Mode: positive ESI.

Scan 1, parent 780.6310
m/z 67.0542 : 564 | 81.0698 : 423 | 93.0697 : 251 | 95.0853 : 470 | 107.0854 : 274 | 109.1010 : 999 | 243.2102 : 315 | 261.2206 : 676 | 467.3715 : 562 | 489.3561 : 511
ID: Best ion formula, uncertain: C46H86NO8+. It comes off at 10.8 min.
Annotated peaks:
  m/z 467.3715 C28H51O5+
  m/z 261.2206 C18H29O+
  m/z 243.2102 C18H27+
  m/z 109.1010 C8H13+
  m/z 107.0854 C8H11+
  m/z 95.0853 C7H11+
  m/z 93.0697 C7H9+
  m/z 81.0698 C6H9+
  m/z 67.0542 C5H7+

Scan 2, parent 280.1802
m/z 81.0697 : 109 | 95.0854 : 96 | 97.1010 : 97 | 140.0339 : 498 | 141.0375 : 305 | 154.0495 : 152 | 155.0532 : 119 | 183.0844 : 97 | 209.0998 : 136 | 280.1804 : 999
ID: By mass alone: 97.1010 C7H13+, 95.0854 C7H11+, 81.0697 C6H9+. It comes off at 11.6 min.

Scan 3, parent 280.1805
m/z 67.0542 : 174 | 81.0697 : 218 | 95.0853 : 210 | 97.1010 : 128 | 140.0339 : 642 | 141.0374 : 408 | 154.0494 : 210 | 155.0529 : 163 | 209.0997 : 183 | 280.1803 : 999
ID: By mass alone: 97.1010 C7H13+, 95.0853 C7H11+, 81.0697 C6H9+, 67.0542 C5H7+. It comes off at 11.0 min.

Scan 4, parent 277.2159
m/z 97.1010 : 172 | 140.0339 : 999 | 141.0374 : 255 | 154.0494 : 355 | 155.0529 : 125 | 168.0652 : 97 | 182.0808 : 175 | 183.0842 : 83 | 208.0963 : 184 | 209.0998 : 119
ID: The ion is C18H29O2+. This scan alone may not settle the call. Much of the strong signal is not assigned to this ion. It comes off at 11.6 min.

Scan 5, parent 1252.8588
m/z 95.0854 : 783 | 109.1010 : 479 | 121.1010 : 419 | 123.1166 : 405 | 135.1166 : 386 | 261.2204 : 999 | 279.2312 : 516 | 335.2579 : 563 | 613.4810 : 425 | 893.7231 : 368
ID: By mass alone: 135.1166 C10H15+, 123.1166 C9H15+, 109.1010 C8H13+, 95.0854 C7H11+. It comes off at 11.3 min.

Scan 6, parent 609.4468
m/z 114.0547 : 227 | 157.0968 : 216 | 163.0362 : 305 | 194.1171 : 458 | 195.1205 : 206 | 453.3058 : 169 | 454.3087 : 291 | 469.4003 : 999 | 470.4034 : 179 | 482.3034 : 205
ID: Best ion formula, uncertain: C37H62NaO5+. This ion alone may not settle the call. It comes off at 10.8 min.

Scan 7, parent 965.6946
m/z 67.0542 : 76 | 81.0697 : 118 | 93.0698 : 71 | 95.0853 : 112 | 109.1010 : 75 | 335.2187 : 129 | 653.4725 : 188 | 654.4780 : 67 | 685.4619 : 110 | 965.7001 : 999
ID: By mass alone: 109.1010 C8H13+, 95.0853 C7H11+, 93.0698 C7H9+, 81.0697 C6H9+, 67.0542 C5H7+. It comes off at 10.8 min.

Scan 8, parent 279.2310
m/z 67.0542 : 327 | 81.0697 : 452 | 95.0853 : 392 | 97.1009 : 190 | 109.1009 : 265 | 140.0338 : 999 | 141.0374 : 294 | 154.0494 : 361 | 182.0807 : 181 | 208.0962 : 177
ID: Best ion formula, uncertain: C18H31O2+. It comes off at 10.9 min.

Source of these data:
Organism or sample type: Alternaria
Instrument: Q Exactive
Time: 3 weeks
Method: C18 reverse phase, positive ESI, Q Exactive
Material: fungal culture extract
Extract: ethyl acetate
Title: Chemical and Genetic Fungal Diversity
MassIVE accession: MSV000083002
